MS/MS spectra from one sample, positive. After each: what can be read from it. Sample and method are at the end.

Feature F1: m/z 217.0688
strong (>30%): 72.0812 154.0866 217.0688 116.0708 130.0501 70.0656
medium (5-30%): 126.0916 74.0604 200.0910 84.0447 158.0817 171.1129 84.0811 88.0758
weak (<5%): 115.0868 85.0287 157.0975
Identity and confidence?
Small ions: 84.0447 C4H6NO+, 74.0604 C3H8NO+, 70.0656 C4H8N+. Possible markers: 70.0656 (proline immonium). RT = 1.3 min

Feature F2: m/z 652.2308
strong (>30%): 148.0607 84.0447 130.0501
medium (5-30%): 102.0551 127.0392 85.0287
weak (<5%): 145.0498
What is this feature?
Small ions: 130.0501 C5H8NO3+, 127.0392 C6H7O3+, 102.0551 C4H8NO2+, 85.0287 C4H5O2+, 84.0447 C4H6NO+. Possible markers: 84.0447 (glutamate or glutamine fragment). RT = 1.3 min

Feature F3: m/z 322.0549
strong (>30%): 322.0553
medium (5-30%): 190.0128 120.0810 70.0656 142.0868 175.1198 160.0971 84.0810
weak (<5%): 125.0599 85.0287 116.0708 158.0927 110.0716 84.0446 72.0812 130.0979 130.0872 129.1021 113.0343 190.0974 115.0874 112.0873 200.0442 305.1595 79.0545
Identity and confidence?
Best ion formula, uncertain: C10H13KN5O5+. This ion alone may not settle the call. RT = 1.4 min.
Peaks: m/z 322.0553 C10H13KN5O5+ (precursor); m/z 190.0128 C5H5KN5O+; m/z 158.0927 C6H12N3O2+; m/z 142.0868 C7H12NO2+; m/z 130.0872 C6H12NO2+; m/z 125.0599 C7H9O2+; m/z 120.0810 C8H10N+; m/z 116.0708 C5H10NO2+; m/z 115.0874 C5H11N2O+; m/z 113.0343 C4H5N2O2+; m/z 112.0873 C5H10N3+; m/z 110.0716 C5H8N3+; m/z 85.0287 C4H5O2+; m/z 84.0810 C5H10N+; m/z 84.0446 C4H6NO+; m/z 79.0545 C6H7+; m/z 72.0812 C4H10N+; m/z 70.0656 C4H8N+

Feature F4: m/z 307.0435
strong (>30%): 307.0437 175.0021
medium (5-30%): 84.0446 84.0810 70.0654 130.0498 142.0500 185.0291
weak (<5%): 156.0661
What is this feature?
Precursor loses C5H8O4 to 175.0021. Small ions: 142.0500 C6H8NO3+, 130.0498 C5H8NO3+, 84.0810 C5H10N+, 84.0446 C4H6NO+, 70.0654 C4H8N+. Possible markers: 84.0446 (glutamate or glutamine fragment). RT = 1.4 min

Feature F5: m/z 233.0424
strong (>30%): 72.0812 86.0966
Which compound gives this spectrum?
Tentative formulas, best first: C8H13N2O2S2+, score 0.09. Small ions: 72.0812 C4H10N+. RT = 1.4 min

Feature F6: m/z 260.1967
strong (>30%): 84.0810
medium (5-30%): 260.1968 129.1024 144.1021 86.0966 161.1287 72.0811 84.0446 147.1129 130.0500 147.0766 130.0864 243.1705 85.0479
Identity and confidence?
[M+H]+ of C12H25N3O3; a weak lead is H-Lys-Leu-OH, CC(C)CC(NC(=O)C(N)CCCCN)C(=O)O or something close to it. RT = 1.4 min.
Peaks: m/z 260.1968 C12H26N3O3+ (precursor); m/z 243.1705 C12H23N2O3+ (NH3 lost); m/z 161.1287 C7H17N2O2+ (C5H9NO lost); m/z 147.1129 C6H15N2O2+; m/z 147.0766 C5H11N2O3+; m/z 144.1021 C7H14NO2+; m/z 130.0864 C6H12NO2+; m/z 130.0500 C5H8NO3+; m/z 129.1024 C6H13N2O+; m/z 86.0966 C5H12N+; m/z 84.0810 C5H10N+; m/z 84.0446 C4H6NO+; m/z 72.0811 C4H10N+
Ranked candidates for C12H25N3O3 [M+H]+: H-Lys-Leu-OH, CC(C)CC(NC(=O)C(N)CCCCN)C(=O)O, p=55%; Lysyl-Isoleucine, CCC(C)C(NC(=O)C(N)CCCCN)C(=O)O, p=4%; something else, p=41%

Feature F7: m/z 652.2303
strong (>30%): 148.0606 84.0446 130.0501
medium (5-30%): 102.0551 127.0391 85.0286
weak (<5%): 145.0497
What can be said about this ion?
Small ions: 130.0501 C5H8NO3+, 127.0391 C6H7O3+, 102.0551 C4H8NO2+, 85.0286 C4H5O2+, 84.0446 C4H6NO+. Possible markers: 84.0446 (glutamate or glutamine fragment). RT = 1.5 min

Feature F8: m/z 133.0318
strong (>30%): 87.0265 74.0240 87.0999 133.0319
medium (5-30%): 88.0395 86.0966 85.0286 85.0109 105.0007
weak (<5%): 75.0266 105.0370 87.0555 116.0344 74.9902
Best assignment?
Precursor loses CH2O2 to 87.0265, CH4S to 85.0286. Small ions: 85.0286 C4H5O2+. RT = 1.5 min

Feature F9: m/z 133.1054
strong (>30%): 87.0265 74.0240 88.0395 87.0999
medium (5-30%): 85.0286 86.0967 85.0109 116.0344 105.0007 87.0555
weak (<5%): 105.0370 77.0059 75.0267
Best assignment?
Composition C6H14NO2+; not identified further. The selected precursor is its M+1 isotope peak. RT = 1.5 min

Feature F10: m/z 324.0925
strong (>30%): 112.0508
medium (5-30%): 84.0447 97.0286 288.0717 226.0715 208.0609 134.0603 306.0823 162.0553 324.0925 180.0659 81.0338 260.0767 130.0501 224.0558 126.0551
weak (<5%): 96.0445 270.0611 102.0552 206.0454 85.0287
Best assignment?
Ion C11H18NO10+, likely [M+H]+ of C11H17NO10; structure open. RT = 1.5 min.
Peaks: m/z 324.0925 C11H18NO10+ (precursor); m/z 306.0823 C11H16NO9+ (H2O lost); m/z 288.0717 C11H14NO8+ (2 H2O lost); m/z 270.0611 C11H12NO7+ (3 H2O lost); m/z 260.0767 C10H14NO7+ (CH2O2 + H2O lost); m/z 226.0715 C10H12NO5+ (CH6O5 lost); m/z 224.0558 C10H10NO5+; m/z 208.0609 C10H10NO4+; m/z 206.0454 C10H8NO4+; m/z 180.0659 C9H10NO3+; m/z 162.0553 C9H8NO2+; m/z 134.0603 C8H8NO+; m/z 130.0501 C5H8NO3+; m/z 126.0551 C6H8NO2+; m/z 102.0552 C4H8NO2+; m/z 97.0286 C5H5O2+; m/z 96.0445 C5H6NO+; m/z 85.0287 C4H5O2+; m/z 84.0447 C4H6NO+; m/z 81.0338 C5H5O+
Ranked candidates for C11H17NO10 [M+H]+: O=C(O)CCC(NC(=O)C1OC(O)C(O)C(O)C1O)C(=O)O (in silico), p=12%; O=C(O)C(CCNC(=O)C1OC(O)C(O)C(O)C1O)C(=O)O, p=6%; something else, p=82%

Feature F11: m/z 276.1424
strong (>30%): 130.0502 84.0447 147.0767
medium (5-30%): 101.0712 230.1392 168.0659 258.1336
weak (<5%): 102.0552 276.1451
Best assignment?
Ion C12H22NO6+, likely [M+H]+ of C12H21NO6; structure open. RT = 1.6 min.
Peaks: m/z 276.1451 C12H22NO6+ (precursor); m/z 258.1336 C12H20NO5+ (H2O lost); m/z 230.1392 C11H20NO4+ (CH2O2 lost); m/z 130.0502 C5H8NO3+; m/z 102.0552 C4H8NO2+; m/z 84.0447 C4H6NO+

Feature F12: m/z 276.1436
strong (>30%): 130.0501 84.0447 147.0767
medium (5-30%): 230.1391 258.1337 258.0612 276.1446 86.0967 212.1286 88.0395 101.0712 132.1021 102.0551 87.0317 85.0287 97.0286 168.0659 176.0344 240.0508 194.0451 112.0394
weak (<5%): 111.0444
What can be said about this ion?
Ion C12H22NO6+, likely [M+H]+ of C12H21NO6; structure open. RT = 1.6 min.
Peaks: m/z 276.1446 C12H22NO6+ (precursor); m/z 258.1337 C12H20NO5+ (H2O lost); m/z 230.1391 C11H20NO4+ (CH2O2 lost); m/z 212.1286 C11H18NO3+ (CH2O2 + H2O lost); m/z 132.1021 C6H14NO2+; m/z 130.0501 C5H8NO3+; m/z 112.0394 C5H6NO2+; m/z 111.0444 C6H7O2+; m/z 102.0551 C4H8NO2+; m/z 97.0286 C5H5O2+; m/z 88.0395 C3H6NO2+; m/z 86.0967 C5H12N+; m/z 85.0287 C4H5O2+; m/z 84.0447 C4H6NO+

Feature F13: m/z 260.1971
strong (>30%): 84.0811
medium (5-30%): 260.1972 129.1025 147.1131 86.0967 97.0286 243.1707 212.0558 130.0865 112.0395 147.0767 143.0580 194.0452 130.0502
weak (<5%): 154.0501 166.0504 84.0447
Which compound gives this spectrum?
[M+H]+ of C12H25N3O3; a weak lead is H-Lys-Leu-OH, CC(C)CC(NC(=O)C(N)CCCCN)C(=O)O or something close to it. RT = 1.6 min.
Peaks: m/z 260.1972 C12H26N3O3+ (precursor); m/z 243.1707 C12H23N2O3+ (NH3 lost); m/z 147.1131 C6H15N2O2+; m/z 147.0767 C5H11N2O3+; m/z 130.0865 C6H12NO2+; m/z 130.0502 C5H8NO3+; m/z 129.1025 C6H13N2O+; m/z 112.0395 C5H6NO2+; m/z 97.0286 C5H5O2+; m/z 86.0967 C5H12N+; m/z 84.0811 C5H10N+; m/z 84.0447 C4H6NO+
Ranked candidates for C12H25N3O3 [M+H]+: H-Lys-Leu-OH, CC(C)CC(NC(=O)C(N)CCCCN)C(=O)O, p=55%; Lysyl-Isoleucine, CCC(C)C(NC(=O)C(N)CCCCN)C(=O)O, p=4%; something else, p=41%

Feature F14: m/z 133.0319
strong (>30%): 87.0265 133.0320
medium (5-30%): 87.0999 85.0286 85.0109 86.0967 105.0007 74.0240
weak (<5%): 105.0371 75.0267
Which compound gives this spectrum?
Ion C5H9O2S+, likely [M+H]+ of C5H8O2S; structure open. RT = 1.6 min.
Peaks: m/z 133.0320 C5H9O2S+ (precursor); m/z 105.0371 C4H9OS+ (CO lost); m/z 105.0007 C3H5O2S+ (C2H4 lost); m/z 87.0265 C4H7S+ (CH2O2 lost); m/z 85.0286 C4H5O2+ (CH4S lost); m/z 85.0109 C4H5S+ (CH4O2 lost); m/z 75.0267 C3H7S+ (C2H2O2 lost)
Ranked candidates for C5H8O2S [M+H]+: 3-methylsulfanyloxolan-2-one, CSC1CCOC1=O, p=31%; something else, p=69%

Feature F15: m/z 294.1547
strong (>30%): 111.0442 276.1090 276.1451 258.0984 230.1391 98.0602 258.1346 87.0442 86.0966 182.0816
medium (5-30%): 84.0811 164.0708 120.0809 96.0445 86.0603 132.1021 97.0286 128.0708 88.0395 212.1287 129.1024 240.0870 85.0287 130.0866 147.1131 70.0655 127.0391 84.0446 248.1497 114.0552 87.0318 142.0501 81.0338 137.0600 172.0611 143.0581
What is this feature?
Best ion formula, uncertain: C12H24NO7+. RT = 1.7 min.
Peaks: m/z 276.1451 C12H22NO6+ (H2O lost); m/z 258.1346 C12H20NO5+ (2 H2O lost); m/z 248.1497 C11H22NO5+ (CH2O2 lost); m/z 230.1391 C11H20NO4+ (CH2O2 + H2O lost); m/z 212.1287 C11H18NO3+ (CH6O4 lost); m/z 182.0816 C9H12NO3+; m/z 164.0708 C9H10NO2+; m/z 142.0501 C6H8NO3+; m/z 137.0600 C8H9O2+; m/z 132.1021 C6H14NO2+; m/z 130.0866 C6H12NO2+; m/z 128.0708 C6H10NO2+; m/z 127.0391 C6H7O3+; m/z 120.0809 C8H10N+; m/z 114.0552 C5H8NO2+; m/z 111.0442 C6H7O2+; m/z 98.0602 C5H8NO+; m/z 97.0286 C5H5O2+; m/z 96.0445 C5H6NO+; m/z 88.0395 C3H6NO2+; m/z 87.0442 C4H7O2+; m/z 86.0966 C5H12N+; m/z 86.0603 C4H8NO+; m/z 85.0287 C4H5O2+; m/z 84.0811 C5H10N+; m/z 84.0446 C4H6NO+; m/z 81.0338 C5H5O+; m/z 70.0655 C4H8N+
Ranked candidates for C12H23NO7 [M+H]+: CC(C)CC(NC(C=O)C(O)C(O)C(O)CO)C(=O)O, p=10%; CC(C)CC(NCC(=O)C(O)C(O)C(O)CO)C(=O)O, p=4%; something else, p=86%

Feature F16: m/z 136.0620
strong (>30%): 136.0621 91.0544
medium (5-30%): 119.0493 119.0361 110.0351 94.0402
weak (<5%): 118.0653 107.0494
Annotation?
Composition C5H6N5+; not identified further. RT = 1.8 min

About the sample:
Organism or sample type: Solanum lycopersicum
Instrument: Q Exactive
Method: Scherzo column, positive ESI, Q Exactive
Extract: methanol-water (1:1)
Material: Endocarp
Dataset: Tomato Endophyte Positive Mode
Keywords: Tomato, Endophyte
